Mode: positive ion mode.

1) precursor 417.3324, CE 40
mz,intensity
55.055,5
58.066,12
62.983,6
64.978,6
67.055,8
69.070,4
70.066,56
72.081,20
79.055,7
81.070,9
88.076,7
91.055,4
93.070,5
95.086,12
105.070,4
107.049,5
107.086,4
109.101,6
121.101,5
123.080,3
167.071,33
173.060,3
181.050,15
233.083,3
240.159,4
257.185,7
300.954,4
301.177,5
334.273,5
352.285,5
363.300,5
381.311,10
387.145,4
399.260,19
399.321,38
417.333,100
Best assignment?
Ion formula probably C22H45N2O5+. Another ion of the same compound would help confirm this. The spectrum may be mixed. Retention 6.2 min.
Peak formulas, by exact mass: 55.055 C4H7+ | 58.066 C3H8N+ | 67.055 C5H7+ | 69.070 C5H9+ | 70.066 C4H8N+ | 72.081 C4H10N+ | 79.055 C6H7+ | 81.070 C6H9+ | 88.076 C4H10NO+ | 91.055 C7H7+ | 93.070 C7H9+ | 95.086 C7H11+ | 105.070 C8H9+ | 107.049 C7H7O+ | 107.086 C8H11+ | 109.101 C8H13+ | 121.101 C9H13+ | 123.080 C8H11O+ | 167.071 C9H11O3+ | 173.060 C11H9O2+ | 181.050 C9H9O4+ | 352.285 C21H38NO3+ (loss of CH7NO2) | 363.300 C22H39N2O2+ (loss of 3 H2O) | 381.311 C22H41N2O3+ (loss of 2 H2O) | 417.333 precursor

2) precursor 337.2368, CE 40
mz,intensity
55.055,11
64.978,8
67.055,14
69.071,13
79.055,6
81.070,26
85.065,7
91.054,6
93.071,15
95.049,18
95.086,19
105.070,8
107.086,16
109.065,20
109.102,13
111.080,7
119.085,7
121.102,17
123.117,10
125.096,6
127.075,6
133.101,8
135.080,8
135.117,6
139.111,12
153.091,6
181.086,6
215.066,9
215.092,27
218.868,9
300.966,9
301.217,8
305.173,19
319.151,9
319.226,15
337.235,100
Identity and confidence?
Neutral losses: H2O to 319.226. Low-mass fragments fit 135.117 C10H15+, 125.096 C8H13O+, 121.102 C9H13+, 109.102 C8H13+, 109.065 C7H9O+, 107.086 C8H11+, 105.070 C8H9+, 95.086 C7H11+, 95.049 C6H7O+, 93.071 C7H9+, 91.054 C7H7+, 85.065 C5H9O+, 81.070 C6H9+, 79.055 C6H7+, 69.071 C5H9+, 67.055 C5H7+, 55.055 C4H7+. Commonly read as 91.054 (benzyl or tropylium), though other structures fit. The spectrum may be mixed. Retention 6.2 min.

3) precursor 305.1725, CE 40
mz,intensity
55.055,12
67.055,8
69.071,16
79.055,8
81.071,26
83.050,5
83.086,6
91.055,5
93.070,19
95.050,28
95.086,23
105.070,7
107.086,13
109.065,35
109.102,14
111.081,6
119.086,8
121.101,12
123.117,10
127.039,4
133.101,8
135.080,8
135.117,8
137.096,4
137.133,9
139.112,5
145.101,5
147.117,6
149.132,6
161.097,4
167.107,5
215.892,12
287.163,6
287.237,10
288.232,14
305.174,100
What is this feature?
Ion C16H26NaO4+, likely [M+Na]+ of C16H26O4; structure open. The spectrum may be mixed. Retention 6.2 min.
Peak formulas, by exact mass: 55.055 C4H7+ | 67.055 C5H7+ | 69.071 C5H9+ | 79.055 C6H7+ | 81.071 C6H9+ | 83.050 C5H7O+ | 83.086 C6H11+ | 91.055 C7H7+ | 93.070 C7H9+ | 95.050 C6H7O+ | 95.086 C7H11+ | 105.070 C8H9+ | 107.086 C8H11+ (loss of C8H15NaO4) | 109.065 C7H9O+ (loss of C9H17NaO3) | 109.102 C8H13+ (loss of C8H13NaO4) | 111.081 C7H11O+ (loss of C9H15NaO3) | 119.086 C9H11+ (loss of C7H15NaO4) | 121.101 C9H13+ (loss of C7H13NaO4) | 123.117 C9H15+ (loss of C7H11NaO4) | 127.039 C6H7O3+ (loss of C10H19NaO) | 133.101 C10H13+ (loss of C6H13NaO4) | 135.080 C9H11O+ (loss of C7H15NaO3) | 135.117 C10H15+ (loss of C6H11NaO4) | 137.096 C9H13O+ (loss of C7H13NaO3) | 137.133 C10H17+ (loss of C6H9NaO4) | 139.112 C9H15O+ (loss of C7H11NaO3) | 145.101 C11H13+ (loss of C5H13NaO4) | 147.117 C11H15+ (loss of C5H11NaO4) | 149.132 C11H17+ (loss of C5H9NaO4) | 161.097 C11H13O+ (loss of C5H13NaO3) | 167.107 C10H15O2+ (loss of C6H11NaO2) | 287.163 C16H24NaO3+ (loss of H2O) | 305.174 precursor

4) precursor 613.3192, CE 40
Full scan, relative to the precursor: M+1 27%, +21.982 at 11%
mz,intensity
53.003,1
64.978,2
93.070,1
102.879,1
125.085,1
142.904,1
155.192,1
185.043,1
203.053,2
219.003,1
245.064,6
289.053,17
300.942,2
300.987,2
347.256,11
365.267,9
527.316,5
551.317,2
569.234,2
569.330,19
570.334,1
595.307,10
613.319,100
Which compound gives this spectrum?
Ion C29H50NaO12+, likely [M+Na]+ of C29H50O12; structure open. Retention 6.2 min.
Peak formulas, by exact mass: 53.003 C3HO+ | 93.070 C7H9+ | 185.043 C6H10NaO5+ | 203.053 C6H12NaO6+ | 245.064 C8H14NaO7+ | 289.053 C9H14NaO9+ | 347.256 C20H36NaO3+ | 365.267 C20H38NaO4+ | 569.330 C28H50NaO10+ (loss of CO2) | 613.319 precursor

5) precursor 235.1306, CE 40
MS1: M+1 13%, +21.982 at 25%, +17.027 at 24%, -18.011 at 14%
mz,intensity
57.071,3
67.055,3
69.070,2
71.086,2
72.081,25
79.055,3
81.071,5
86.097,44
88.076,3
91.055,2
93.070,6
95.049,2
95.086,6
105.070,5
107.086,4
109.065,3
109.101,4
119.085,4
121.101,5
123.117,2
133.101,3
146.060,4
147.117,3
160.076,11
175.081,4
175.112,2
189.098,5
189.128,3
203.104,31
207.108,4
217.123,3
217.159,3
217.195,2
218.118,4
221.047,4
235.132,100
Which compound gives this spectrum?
Neutral losses: CH4O to 203.104. Low-mass fragments fit 123.117 C9H15+, 121.101 C9H13+, 109.101 C8H13+, 109.065 C7H9O+, 107.086 C8H11+, 95.086 C7H11+, 95.049 C6H7O+, 93.070 C7H9+, 88.076 C4H10NO+, 86.097 C5H12N+, 81.071 C6H9+, 79.055 C6H7+, 72.081 C4H10N+, 71.086 C5H11+, 69.070 C5H9+, 67.055 C5H7+, 57.071 C4H9+. Commonly read as 86.097 (leucine or isoleucine immonium), though other structures fit. Retention 6.2 min.

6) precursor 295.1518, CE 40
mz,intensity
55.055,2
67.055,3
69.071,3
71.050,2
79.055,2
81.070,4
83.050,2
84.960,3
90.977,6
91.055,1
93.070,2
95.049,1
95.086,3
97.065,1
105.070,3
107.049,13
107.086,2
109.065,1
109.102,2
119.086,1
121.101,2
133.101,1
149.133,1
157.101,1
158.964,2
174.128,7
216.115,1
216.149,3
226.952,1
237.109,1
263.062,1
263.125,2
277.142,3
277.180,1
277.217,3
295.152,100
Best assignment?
Ion C14H24NaO5+, likely [M+Na]+ of C14H24O5; structure open. The spectrum may be mixed. Retention 6.2 min.
Peak formulas, by exact mass: 55.055 C4H7+ | 67.055 C5H7+ | 69.071 C5H9+ | 71.050 C4H7O+ | 79.055 C6H7+ | 81.070 C6H9+ | 83.050 C5H7O+ | 91.055 C7H7+ | 93.070 C7H9+ | 95.049 C6H7O+ | 95.086 C7H11+ | 97.065 C6H9O+ (loss of C8H15NaO4) | 105.070 C8H9+ (loss of C6H15NaO5) | 107.049 C7H7O+ (loss of C7H17NaO4) | 107.086 C8H11+ (loss of C6H13NaO5) | 109.065 C7H9O+ (loss of C7H15NaO4) | 109.102 C8H13+ (loss of C6H11NaO5) | 119.086 C9H11+ (loss of C5H13NaO5) | 121.101 C9H13+ (loss of C5H11NaO5) | 133.101 C10H13+ (loss of C4H11NaO5) | 149.133 C11H17+ (loss of C3H7NaO5) | 157.101 C12H13+ (loss of C2H11NaO5) | 263.125 C13H20NaO4+ (loss of CH4O) | 277.142 C14H22NaO4+ (loss of H2O) | 295.152 precursor

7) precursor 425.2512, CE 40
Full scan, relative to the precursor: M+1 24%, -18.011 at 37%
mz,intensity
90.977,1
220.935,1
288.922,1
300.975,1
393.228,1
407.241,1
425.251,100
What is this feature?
Ion C21H38NaO7+, likely [M+Na]+ of C21H38O7; structure open. Retention 6.2 min.

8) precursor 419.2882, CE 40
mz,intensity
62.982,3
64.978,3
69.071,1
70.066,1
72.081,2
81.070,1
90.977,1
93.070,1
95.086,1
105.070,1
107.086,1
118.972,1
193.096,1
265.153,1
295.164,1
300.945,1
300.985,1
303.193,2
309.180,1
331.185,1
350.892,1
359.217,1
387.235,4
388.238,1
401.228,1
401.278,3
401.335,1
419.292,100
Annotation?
Neutral losses: H2O to 401.278. Low-mass fragments fit 107.086 C8H11+, 105.070 C8H9+, 95.086 C7H11+, 93.070 C7H9+, 81.070 C6H9+, 72.081 C4H10N+, 70.066 C4H8N+, 69.071 C5H9+. Commonly read as 70.066 (proline immonium), though other structures fit. The spectrum may be mixed. Retention 6.2 min.

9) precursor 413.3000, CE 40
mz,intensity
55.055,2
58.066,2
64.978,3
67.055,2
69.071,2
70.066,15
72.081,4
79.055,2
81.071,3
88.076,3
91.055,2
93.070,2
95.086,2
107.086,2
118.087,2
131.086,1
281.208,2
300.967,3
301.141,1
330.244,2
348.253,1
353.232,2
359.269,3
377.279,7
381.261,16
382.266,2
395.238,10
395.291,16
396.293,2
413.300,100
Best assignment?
Ion C22H41N2O5+, likely [M+H]+ of C22H40N2O5; structure open. This scan alone may not settle the call. The spectrum may be mixed. Retention 6.2 min.
Peak formulas, by exact mass: 55.055 C4H7+ | 58.066 C3H8N+ | 67.055 C5H7+ | 69.071 C5H9+ | 70.066 C4H8N+ | 72.081 C4H10N+ | 79.055 C6H7+ | 81.071 C6H9+ | 88.076 C4H10NO+ | 91.055 C7H7+ | 93.070 C7H9+ | 95.086 C7H11+ | 107.086 C8H11+ | 118.087 C5H12NO2+ | 131.086 C10H11+ | 281.208 C12H29N2O5+ (loss of C10H12) | 330.244 C21H32NO2+ (loss of CH9NO3) | 348.253 C21H34NO3+ (loss of CH7NO2) | 395.291 C22H39N2O4+ (loss of H2O) | 413.300 precursor

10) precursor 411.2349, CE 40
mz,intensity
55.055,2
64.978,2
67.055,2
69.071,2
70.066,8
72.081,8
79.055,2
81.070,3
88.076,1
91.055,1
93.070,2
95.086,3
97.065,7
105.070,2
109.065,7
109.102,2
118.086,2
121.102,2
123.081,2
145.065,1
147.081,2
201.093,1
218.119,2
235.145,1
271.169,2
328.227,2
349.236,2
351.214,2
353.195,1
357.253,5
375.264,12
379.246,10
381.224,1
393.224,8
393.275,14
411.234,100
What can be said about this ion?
Low-mass fragments fit 123.081 C8H11O+, 121.102 C9H13+, 118.086 C5H12NO2+, 109.102 C8H13+, 109.065 C7H9O+, 105.070 C8H9+, 97.065 C6H9O+, 95.086 C7H11+, 93.070 C7H9+, 91.055 C7H7+, 88.076 C4H10NO+, 81.070 C6H9+, 79.055 C6H7+, 72.081 C4H10N+, 70.066 C4H8N+, 69.071 C5H9+, 67.055 C5H7+. Commonly read as 70.066 (proline immonium), though other structures fit. The spectrum may be mixed. Retention 6.2 min.

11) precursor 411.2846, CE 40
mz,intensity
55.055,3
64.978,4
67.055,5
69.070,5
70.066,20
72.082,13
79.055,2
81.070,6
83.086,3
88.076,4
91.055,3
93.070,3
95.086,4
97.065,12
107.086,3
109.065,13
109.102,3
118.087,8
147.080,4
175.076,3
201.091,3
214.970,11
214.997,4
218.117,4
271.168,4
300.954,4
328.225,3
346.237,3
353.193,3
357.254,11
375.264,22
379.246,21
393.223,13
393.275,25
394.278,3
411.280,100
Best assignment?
Neutral losses: H2O to 393.275, 2 H2O to 375.264, 3 H2O to 357.254. Low-mass fragments fit 147.080 C10H11O+, 118.087 C5H12NO2+, 109.102 C8H13+, 109.065 C7H9O+, 107.086 C8H11+, 97.065 C6H9O+, 95.086 C7H11+, 93.070 C7H9+, 91.055 C7H7+, 88.076 C4H10NO+, 83.086 C6H11+, 81.070 C6H9+, 79.055 C6H7+, 72.082 C4H10N+, 70.066 C4H8N+, 69.070 C5H9+, 67.055 C5H7+, 55.055 C4H7+. Commonly read as 70.066 (proline immonium), though other structures fit. The spectrum may be mixed. Retention 6.2 min.

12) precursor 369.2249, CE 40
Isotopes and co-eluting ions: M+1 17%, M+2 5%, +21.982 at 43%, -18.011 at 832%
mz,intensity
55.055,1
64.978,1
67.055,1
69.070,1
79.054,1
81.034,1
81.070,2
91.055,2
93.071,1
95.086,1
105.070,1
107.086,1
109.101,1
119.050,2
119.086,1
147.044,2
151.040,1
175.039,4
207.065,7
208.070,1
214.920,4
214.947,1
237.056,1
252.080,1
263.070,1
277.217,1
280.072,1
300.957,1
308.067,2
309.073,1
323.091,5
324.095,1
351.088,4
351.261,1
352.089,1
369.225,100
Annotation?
Ion formula probably C18H34NaO6+. Another ion of the same compound would help confirm this. Retention 6.2 min.

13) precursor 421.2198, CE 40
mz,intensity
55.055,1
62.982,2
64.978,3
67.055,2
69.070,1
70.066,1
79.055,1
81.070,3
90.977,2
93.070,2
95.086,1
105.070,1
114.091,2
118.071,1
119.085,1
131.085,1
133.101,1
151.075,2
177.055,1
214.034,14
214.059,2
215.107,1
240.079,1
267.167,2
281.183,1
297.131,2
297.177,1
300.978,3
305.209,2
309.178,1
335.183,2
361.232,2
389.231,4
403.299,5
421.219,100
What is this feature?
Ion formula probably C21H34NaO7+. The spectrum may be mixed. Retention 6.2 min.

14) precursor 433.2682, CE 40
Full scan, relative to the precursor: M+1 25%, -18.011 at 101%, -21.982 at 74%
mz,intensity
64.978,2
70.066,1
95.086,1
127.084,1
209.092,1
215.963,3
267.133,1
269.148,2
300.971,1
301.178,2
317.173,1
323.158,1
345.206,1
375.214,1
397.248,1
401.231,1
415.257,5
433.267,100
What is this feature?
Neutral losses: 2 H2O to 397.248. Low-mass fragments fit 95.086 C7H11+, 70.066 C4H8N+. Retention 6.2 min.

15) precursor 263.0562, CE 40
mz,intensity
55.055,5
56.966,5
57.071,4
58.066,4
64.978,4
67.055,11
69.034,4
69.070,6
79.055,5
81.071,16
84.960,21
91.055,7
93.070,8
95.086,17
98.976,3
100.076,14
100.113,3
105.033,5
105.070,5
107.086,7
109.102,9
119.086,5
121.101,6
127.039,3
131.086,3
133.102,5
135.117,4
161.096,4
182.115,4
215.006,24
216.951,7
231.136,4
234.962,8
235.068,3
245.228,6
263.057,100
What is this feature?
Low-mass fragments fit 119.086 C9H11+, 105.070 C8H9+, 100.076 C5H10NO+, 93.070 C7H9+, 91.055 C7H7+, 79.055 C6H7+, 69.034 C4H5O+, 67.055 C5H7+, 58.066 C3H8N+. Commonly read as 91.055 (benzyl or tropylium), though other structures fit. The spectrum may be mixed. Retention 6.2 min.

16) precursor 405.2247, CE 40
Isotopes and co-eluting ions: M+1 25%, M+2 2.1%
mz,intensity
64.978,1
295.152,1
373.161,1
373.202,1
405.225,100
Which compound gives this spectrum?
Ion formula probably C21H34NaO6+. This scan alone may not settle the call. Retention 6.2 min.

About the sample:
Species: Triticum aestivum
Acquired on: Thermo Q Exactive HF-X Orbitrap
Extract: 80% methanol
Method: positive polarity, C18
Strain: Zhoumai 22
Material: grain
Sample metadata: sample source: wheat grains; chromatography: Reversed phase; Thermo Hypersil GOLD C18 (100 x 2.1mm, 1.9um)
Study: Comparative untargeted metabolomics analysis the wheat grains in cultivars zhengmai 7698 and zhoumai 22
